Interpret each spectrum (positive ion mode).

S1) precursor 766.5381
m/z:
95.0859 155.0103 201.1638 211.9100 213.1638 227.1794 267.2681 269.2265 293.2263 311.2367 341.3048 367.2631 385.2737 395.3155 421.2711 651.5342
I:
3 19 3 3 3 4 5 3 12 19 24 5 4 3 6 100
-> Tentative composition C43H77NO8P+. (p = 0.89). Retention 13.7 min.
Peak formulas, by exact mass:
  155.0103 C3H8O5P+
  227.1794 C17H23+
  267.2681 C18H35O+
  293.2263 C22H29+
  311.2367 C22H31O+
  341.3048 C21H41O3+
  367.2631 C25H35O2+
  385.2737 C25H37O3+
  421.2711 C21H42O6P+
  651.5342 C39H74NO4P+•

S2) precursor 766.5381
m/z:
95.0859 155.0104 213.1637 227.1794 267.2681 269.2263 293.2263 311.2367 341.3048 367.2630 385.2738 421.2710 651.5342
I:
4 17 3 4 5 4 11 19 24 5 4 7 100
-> Tentative composition C43H77NO8P+. Likely class: Glycerophospholipids. (p = 0.89). Retention 13.7 min.
Peak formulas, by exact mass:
  155.0104 C3H8O5P+
  267.2681 C18H35O+
  293.2263 C22H29+
  311.2367 C22H31O+
  341.3048 C21H41O3+
  367.2630 C25H35O2+
  385.2738 C25H37O3+
  421.2710 C21H42O6P+
  651.5342 C39H74NO4P+•

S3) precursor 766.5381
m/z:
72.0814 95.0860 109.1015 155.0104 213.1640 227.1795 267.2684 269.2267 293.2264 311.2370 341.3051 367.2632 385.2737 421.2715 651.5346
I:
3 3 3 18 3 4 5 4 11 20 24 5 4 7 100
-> Tentative composition C43H77NO8P+. (p = 0.89). Retention 13.8 min.
Peak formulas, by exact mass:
  155.0104 C3H8O5P+
  267.2684 C18H35O+
  293.2264 C22H29+
  311.2370 C22H31O+
  341.3051 C21H41O3+
  367.2632 C25H35O2+
  385.2737 C25H37O3+
  421.2715 C21H42O6P+
  651.5346 C39H74NO4P+•

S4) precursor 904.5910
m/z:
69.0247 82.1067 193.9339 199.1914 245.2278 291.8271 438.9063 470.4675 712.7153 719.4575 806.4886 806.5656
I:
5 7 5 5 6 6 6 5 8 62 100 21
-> Tentative composition C47H87NO13P+. Retention 13.7 min.

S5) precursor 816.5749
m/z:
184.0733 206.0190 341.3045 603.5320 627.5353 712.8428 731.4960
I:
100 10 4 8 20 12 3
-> Probably PS 38:2, C44H82NO10P, as [M+H]+. (p = 0.75). Retention 13.7 min.
Peak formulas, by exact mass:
  627.5353 C41H71O4+

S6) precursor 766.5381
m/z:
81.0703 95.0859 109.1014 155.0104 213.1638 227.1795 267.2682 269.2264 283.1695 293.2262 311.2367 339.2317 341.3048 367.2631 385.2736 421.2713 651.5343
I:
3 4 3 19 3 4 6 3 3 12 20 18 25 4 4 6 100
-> Tentative composition C43H77NO8P+. (p = 0.89). Retention 13.9 min.
Peak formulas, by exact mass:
  155.0104 C3H8O5P+
  267.2682 C18H35O+
  293.2262 C22H29+
  311.2367 C22H31O+
  339.2317 C23H31O2+
  341.3048 C21H41O3+
  367.2631 C25H35O2+
  421.2713 C21H42O6P+
  651.5343 C39H74NO4P+•

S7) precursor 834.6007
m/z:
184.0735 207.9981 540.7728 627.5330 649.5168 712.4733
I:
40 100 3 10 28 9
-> Composition C48H85NO8P+; not identified further. A better scan would help confirm this. Much of the strong signal is not assigned to this ion. Retention 13.7 min.

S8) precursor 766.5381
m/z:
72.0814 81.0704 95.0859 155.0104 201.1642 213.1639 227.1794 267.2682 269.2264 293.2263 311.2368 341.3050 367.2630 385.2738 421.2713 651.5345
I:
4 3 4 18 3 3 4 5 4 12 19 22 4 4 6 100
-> Tentative composition C43H77NO8P+. Likely class: Glycerophospholipids. (p = 0.89). Retention 13.6 min.
Peak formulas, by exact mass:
  155.0104 C3H8O5P+
  267.2682 C18H35O+
  269.2264 C20H29+
  293.2263 C22H29+
  311.2368 C22H31O+
  341.3050 C21H41O3+
  367.2630 C25H35O2+
  385.2738 C25H37O3+
  421.2713 C21H42O6P+
  651.5345 C39H74NO4P+•

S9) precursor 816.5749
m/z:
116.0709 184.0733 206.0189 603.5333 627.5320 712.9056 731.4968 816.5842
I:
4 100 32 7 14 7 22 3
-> Probably PS 38:2, C44H82NO10P, as [M+H]+. (p = 0.76). Retention 13.7 min.

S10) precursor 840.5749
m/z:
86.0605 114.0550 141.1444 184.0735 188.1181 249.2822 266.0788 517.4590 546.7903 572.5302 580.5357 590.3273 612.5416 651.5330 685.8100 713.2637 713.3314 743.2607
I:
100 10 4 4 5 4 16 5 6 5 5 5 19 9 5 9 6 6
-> Tentative composition C46H83NO10P+. (p = 0.53). Retention 13.8 min.
Peak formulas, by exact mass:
  266.0788 C9H17NO6P+
  651.5330 C36H76O7P+

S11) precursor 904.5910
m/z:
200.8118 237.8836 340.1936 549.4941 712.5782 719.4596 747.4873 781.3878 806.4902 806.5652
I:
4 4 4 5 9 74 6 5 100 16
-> Tentative composition C47H87NO13P+. Retention 13.6 min.

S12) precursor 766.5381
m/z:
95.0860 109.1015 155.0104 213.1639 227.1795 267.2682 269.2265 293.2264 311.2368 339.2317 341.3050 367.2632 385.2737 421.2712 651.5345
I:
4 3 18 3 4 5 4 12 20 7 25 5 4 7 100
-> Tentative composition C43H77NO8P+. (p = 0.89). Retention 13.9 min.
Peak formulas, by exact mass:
  155.0104 C3H8O5P+
  267.2682 C18H35O+
  293.2264 C22H29+
  311.2368 C22H31O+
  339.2317 C23H31O2+
  341.3050 C21H41O3+
  367.2632 C25H35O2+
  421.2712 C21H42O6P+
  651.5345 C39H74NO4P+•

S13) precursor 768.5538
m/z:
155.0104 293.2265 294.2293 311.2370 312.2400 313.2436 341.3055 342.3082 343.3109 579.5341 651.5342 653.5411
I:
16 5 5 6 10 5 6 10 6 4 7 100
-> Composition C43H79NO8P+; not identified further. A better scan would help confirm this. Retention 13.7 min.

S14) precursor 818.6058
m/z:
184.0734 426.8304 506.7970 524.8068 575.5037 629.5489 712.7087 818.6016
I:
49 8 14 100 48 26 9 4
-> Tentative composition C48H85NO7P+. Retention 13.6 min.

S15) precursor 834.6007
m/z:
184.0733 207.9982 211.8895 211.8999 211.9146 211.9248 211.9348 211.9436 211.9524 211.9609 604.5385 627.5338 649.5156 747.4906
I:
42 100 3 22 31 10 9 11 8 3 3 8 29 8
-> Composition C48H85NO8P+; not identified further. A better scan would help confirm this. Retention 13.6 min.

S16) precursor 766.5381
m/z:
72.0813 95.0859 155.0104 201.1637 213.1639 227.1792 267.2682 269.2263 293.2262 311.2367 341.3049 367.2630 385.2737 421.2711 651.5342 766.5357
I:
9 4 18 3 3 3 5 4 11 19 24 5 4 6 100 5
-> Tentative composition C43H77NO8P+. (p = 0.89). Retention 13.6 min.
Peak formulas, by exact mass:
  155.0104 C3H8O5P+
  267.2682 C18H35O+
  293.2262 C22H29+
  311.2367 C22H31O+
  341.3049 C21H41O3+
  367.2630 C25H35O2+
  385.2737 C25H37O3+
  421.2711 C21H42O6P+
  651.5342 C39H74NO4P+•
  766.5357 precursor

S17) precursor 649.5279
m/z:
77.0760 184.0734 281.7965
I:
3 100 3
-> Probably SM 30:0;O2, C35H73N2O6P, as [M+H]+. (p = 0.77). Retention 13.8 min.

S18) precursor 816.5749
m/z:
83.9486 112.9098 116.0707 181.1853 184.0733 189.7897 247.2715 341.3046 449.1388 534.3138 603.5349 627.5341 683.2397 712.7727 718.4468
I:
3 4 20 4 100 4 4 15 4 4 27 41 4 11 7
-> Tentative composition C44H83NO10P+. (p = 0.76). Retention 13.6 min.
Peak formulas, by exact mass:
  116.0707 C5H10NO2+
  341.3046 C21H41O3+
  603.5349 C39H71O4+
  627.5341 C41H71O4+

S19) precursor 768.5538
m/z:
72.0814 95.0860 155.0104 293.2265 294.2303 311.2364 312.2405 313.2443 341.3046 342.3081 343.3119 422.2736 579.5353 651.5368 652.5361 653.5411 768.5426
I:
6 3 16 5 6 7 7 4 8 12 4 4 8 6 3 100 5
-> Composition C43H79NO8P+; not identified further. A better scan would help confirm this. Retention 13.6 min.

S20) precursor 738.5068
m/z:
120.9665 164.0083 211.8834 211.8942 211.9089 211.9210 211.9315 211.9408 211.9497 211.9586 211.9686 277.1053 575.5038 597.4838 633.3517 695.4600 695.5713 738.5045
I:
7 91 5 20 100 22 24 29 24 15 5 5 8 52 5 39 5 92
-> Composition C41H73NO8P+; not identified further. A better scan would help confirm this. Retention 13.9 min.

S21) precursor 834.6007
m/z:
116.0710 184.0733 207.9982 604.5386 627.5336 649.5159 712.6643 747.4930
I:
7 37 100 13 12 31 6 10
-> Tentative composition C48H85NO8P+. Retention 13.6 min.

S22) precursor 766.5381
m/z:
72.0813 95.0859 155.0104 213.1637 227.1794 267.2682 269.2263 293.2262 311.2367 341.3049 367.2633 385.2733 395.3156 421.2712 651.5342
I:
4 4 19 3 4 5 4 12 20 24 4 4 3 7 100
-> Tentative composition C43H77NO8P+. (p = 0.89). Retention 13.8 min.
Peak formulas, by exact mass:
  155.0104 C3H8O5P+
  227.1794 C17H23+
  267.2682 C18H35O+
  269.2263 C20H29+
  293.2262 C22H29+
  311.2367 C22H31O+
  341.3049 C21H41O3+
  367.2633 C25H35O2+
  385.2733 C25H37O3+
  421.2712 C21H42O6P+
  651.5342 C39H74NO4P+•

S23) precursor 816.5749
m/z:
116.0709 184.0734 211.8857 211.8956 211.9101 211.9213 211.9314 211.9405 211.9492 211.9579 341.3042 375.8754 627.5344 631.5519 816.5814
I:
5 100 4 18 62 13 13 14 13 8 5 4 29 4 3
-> A weak lead: PS 38:2, C44H82NO10P, [M+H]+. Much of the strong signal is not assigned to this ion. Retention 13.6 min.

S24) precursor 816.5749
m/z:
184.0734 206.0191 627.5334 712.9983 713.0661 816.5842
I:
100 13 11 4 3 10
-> Probably PS 38:2, C44H82NO10P, as [M+H]+. (p = 0.75). Retention 13.8 min.
Peak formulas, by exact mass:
  627.5334 C41H71O4+
  816.5842 precursor

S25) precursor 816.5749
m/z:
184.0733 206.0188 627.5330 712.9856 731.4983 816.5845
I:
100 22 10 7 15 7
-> Probably PS 38:2, C44H82NO10P, as [M+H]+. (p = 0.76). Retention 13.8 min.

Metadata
Organism or sample type: Saccharomyces cerevisiae
Acquired on: Q Exactive
Study design: Targeted lipidomics validation of LipidCreator transition lists in a yeast lipid matrix. Target lipids were spiked into Saccharomyces cerevisiae extract alongside decoy lipids to assess true and false identifications. No experimental group comparison is designed.
Method: LC-MS PRM, Q Exactive HF, C18 reverse phase
Material: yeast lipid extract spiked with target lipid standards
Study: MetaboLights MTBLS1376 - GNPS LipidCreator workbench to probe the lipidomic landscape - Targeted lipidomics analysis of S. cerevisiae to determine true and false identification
